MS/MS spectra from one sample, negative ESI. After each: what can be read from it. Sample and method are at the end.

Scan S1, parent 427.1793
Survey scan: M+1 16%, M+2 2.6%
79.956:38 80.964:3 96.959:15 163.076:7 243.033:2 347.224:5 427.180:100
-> Best ion formula, uncertain: C21H31O7S-. A better scan would help confirm this. Eluted at 184 s.

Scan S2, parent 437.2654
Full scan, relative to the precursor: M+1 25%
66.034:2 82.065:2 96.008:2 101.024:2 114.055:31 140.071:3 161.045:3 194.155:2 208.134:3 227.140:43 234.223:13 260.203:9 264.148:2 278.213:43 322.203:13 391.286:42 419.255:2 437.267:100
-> Best ion formula, uncertain: C23H37N2O6-. Eluted at 202 s.
Peaks:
- 161.045 = C6H9O5-
- 208.134 = C12H18NO2-
- 227.140 = C11H19N2O3-
- 234.223 = C16H28N-
- 260.203 = C17H26NO- (loss of C6H11NO5)
- 278.213 = C17H28NO2- (loss of C6H9NO4)
- 322.203 = C18H28NO4- (loss of C5H9NO2)
- 419.255 = C23H35N2O5- (loss of H2O)
- 437.267 = C23H37N2O6- (precursor)

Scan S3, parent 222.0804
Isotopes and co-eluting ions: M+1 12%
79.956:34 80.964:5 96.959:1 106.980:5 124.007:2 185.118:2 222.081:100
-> Likely inorganic or metal-containing ion. Eluted at 205 s.

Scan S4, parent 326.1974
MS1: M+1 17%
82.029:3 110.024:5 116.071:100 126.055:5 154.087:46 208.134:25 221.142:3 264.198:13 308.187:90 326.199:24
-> The ion is C17H28NO5-. Likely class: Carboxylic acids and derivatives. Eluted at 207 s.
Peaks:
- 110.024 = C5H4NO2-
- 126.055 = C6H8NO2-
- 154.087 = C8H12NO2- (loss of C9H16O3)
- 208.134 = C12H18NO2- (loss of C5H10O3)
- 264.198 = C16H26NO2- (loss of CH2O3)
- 308.187 = C17H26NO4- (loss of H2O)
- 326.199 = C17H28NO5- (precursor)

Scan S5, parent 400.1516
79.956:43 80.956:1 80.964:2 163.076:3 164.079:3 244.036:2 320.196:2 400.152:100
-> Best ion formula, uncertain: C19H27O7S-. The selected precursor is its M+1 isotope peak. Eluted at 211 s.

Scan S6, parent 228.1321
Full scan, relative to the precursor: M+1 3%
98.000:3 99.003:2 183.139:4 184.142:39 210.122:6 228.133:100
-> Best ion formula, uncertain: C12H19O4-. The selected precursor is its M+1 isotope peak. Eluted at 211 s.

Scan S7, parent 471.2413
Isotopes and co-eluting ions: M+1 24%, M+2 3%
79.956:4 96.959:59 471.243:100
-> Best ion formula, uncertain: C24H39O7S-. A better scan would help confirm this. Eluted at 219 s.

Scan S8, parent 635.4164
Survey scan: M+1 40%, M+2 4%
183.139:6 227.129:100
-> Best ion formula, uncertain: C36H59O9-. Eluted at 221 s.
Peaks:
- 183.139 = C11H19O2-
- 227.129 = C12H19O4-

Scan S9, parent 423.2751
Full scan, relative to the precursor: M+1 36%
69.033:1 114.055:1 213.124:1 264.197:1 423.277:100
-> Best ion formula, uncertain: C24H39O6-. Eluted at 227 s.

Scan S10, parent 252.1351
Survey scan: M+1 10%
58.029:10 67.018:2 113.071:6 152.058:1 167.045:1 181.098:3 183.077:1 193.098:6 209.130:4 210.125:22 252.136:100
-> Neutral losses: C2H2O to 210.125, HNCO to 209.130. No formula scored well. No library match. Eluted at 228 s.

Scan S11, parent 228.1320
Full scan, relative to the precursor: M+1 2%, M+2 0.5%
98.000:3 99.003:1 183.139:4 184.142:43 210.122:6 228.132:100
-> Best ion formula, uncertain: C12H19O4-. The selected precursor is its M+1 isotope peak. Eluted at 252 s.

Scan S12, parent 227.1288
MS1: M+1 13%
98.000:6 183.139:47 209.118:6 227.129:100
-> Ion C12H19O4-, likely [M-H]- of C12H20O4; structure open. Likely class: Fatty Acyls. Eluted at 252 s.
Peaks:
- 183.139 = C11H19O2- (loss of CO2)
- 209.118 = C12H17O3- (loss of H2O)
- 227.129 = C12H19O4- (precursor)

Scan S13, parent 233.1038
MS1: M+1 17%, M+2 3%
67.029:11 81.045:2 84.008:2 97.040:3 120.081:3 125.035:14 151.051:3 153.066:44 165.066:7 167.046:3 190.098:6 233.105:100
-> [M-H]- of C11H14N4O2; best candidate, uncertain: Cyclo(his-pro), O=C1C(Cc2cnc[nH]2)N=C(O)C2CCCN12. This spectrum alone may not be enough to confirm it. Eluted at 264 s.
Peaks:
- 151.051 = C7H7N2O2- (loss of C4H6N2)
- 153.066 = C7H9N2O2- (loss of C4H4N2)
- 165.066 = C8H9N2O2- (loss of C3H4N2)
- 190.098 = C10H12N3O- (loss of HNCO)
- 233.105 = C11H13N4O2- (precursor)
Candidates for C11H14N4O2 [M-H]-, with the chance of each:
- Cyclo(his-pro), O=C1C(Cc2cnc[nH]2)N=C(O)C2CCCN12: 52%
- C=C1NC(=O)C(Cc2cnc[nH]2)N(CC)C1=O (in silico): 3%
- other: 45%

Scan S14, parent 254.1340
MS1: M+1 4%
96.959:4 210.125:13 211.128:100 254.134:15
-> The ion is C11H17N4O3-. The selected precursor is its M+1 isotope peak. Eluted at 296 s.

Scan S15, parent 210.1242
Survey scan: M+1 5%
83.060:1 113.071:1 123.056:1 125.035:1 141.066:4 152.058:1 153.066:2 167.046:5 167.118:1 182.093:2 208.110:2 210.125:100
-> Neutral losses: C2H4 to 182.093, HNCO to 167.118. No formula scored well. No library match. Eluted at 306 s.

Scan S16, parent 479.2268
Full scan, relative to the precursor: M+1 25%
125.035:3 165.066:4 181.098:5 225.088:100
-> No formula scored well. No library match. Eluted at 325 s.

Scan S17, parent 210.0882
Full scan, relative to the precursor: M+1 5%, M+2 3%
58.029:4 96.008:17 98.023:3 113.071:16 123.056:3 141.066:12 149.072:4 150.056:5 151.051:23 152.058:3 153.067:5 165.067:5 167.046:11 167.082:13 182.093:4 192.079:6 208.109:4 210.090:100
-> Neutral losses: H2O to 192.079, CO to 182.093, HNCO to 167.082, CH3NO to 165.067. No formula scored well. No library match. Eluted at 329 s.

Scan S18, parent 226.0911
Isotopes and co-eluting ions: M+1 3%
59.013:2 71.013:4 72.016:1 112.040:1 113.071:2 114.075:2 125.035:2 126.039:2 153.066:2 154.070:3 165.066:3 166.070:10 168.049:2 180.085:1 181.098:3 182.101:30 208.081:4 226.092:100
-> Neutral losses: H2O to 208.081, CO2 to 182.101, C2H4O2 to 166.070. Formula candidates: C11H16NO2S- 0.81. The first would be C11H17NO2S as [M-H]-. If C11H16NO2S-: fragment formulas: 208.081 C11H14NOS-, 182.101 C10H16NS-, 180.085 C10H14NS-, 168.049 C8H10NOS-, 166.070 C9H12NS-, 154.070 C8H12NS-, 126.039 C6H8NS-. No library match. Eluted at 330 s.

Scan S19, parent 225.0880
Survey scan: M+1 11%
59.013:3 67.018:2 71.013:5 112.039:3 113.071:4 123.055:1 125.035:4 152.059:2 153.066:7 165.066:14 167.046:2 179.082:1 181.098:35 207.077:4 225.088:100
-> Neutral losses: H2O to 207.077, CO2 to 181.098, C2H4O2 to 165.066. No formula scored well. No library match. Eluted at 337 s.

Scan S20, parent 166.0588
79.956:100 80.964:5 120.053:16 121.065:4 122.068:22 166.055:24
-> No formula scored well. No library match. The spectrum may be mixed. Eluted at 337 s.

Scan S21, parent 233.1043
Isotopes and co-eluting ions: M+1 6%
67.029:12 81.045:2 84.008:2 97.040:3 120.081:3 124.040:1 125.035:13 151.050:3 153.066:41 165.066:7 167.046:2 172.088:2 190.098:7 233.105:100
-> [M-H]- of C11H14N4O2; best candidate, uncertain: Cyclo(his-pro), O=C1C(Cc2cnc[nH]2)N=C(O)C2CCCN12. This spectrum alone may not be enough to confirm it. Eluted at 340 s.
Peaks:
- 153.066 = C7H9N2O2- (loss of C4H4N2)
- 165.066 = C8H9N2O2- (loss of C3H4N2)
- 190.098 = C10H12N3O- (loss of HNCO)
- 233.105 = C11H13N4O2- (precursor)
Candidates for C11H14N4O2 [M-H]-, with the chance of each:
- Cyclo(his-pro), O=C1C(Cc2cnc[nH]2)N=C(O)C2CCCN12: 53%
- C=C1NC(=O)C(Cc2cnc[nH]2)N(CC)C1=O (in silico): 3%
- other: 44%

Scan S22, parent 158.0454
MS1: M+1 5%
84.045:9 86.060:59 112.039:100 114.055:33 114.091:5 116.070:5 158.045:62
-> Neutral losses: CO2 to 114.055, CH2O2 to 112.039. Small ions: 84.045 C4H6NO-. No formula scored well. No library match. Eluted at 345 s.

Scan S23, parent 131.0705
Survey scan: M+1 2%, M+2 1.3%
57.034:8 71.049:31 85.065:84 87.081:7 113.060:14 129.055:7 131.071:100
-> Neutral losses: H2O to 113.060, CH2O2 to 85.065, C2H4O2 to 71.049. No formula scored well. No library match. Eluted at 355 s.

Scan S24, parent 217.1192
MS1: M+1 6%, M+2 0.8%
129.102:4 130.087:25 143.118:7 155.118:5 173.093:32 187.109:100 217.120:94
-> Neutral losses: CH2O to 187.109. Formula candidates: C9H17N2O4- 0.69. If C9H17N2O4-: fragments: 187.109 C8H15N2O3-, 173.093 C7H13N2O3-, 143.118 C7H15N2O-. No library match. Eluted at 359 s.

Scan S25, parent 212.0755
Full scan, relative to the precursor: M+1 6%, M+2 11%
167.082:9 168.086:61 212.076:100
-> Best ion formula, uncertain: C10H14NO2S-. Eluted at 360 s.
Peaks:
- 168.086 = C9H14NS- (loss of CO2)
- 212.076 = C10H14NO2S- (precursor)

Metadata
Organism: Homo sapiens
Mass spectrometer: Thermo Q Exactive HF hybrid Orbitrap
Clinical group: not peanut allergic (tolerant)
Material: feces
Time: infancy
Run details: allergic infant: Tolerant infant; chromatography: HILIC; SeQuant ZIC-pHILIC (150 x 2.1 mm,5um)
Dataset: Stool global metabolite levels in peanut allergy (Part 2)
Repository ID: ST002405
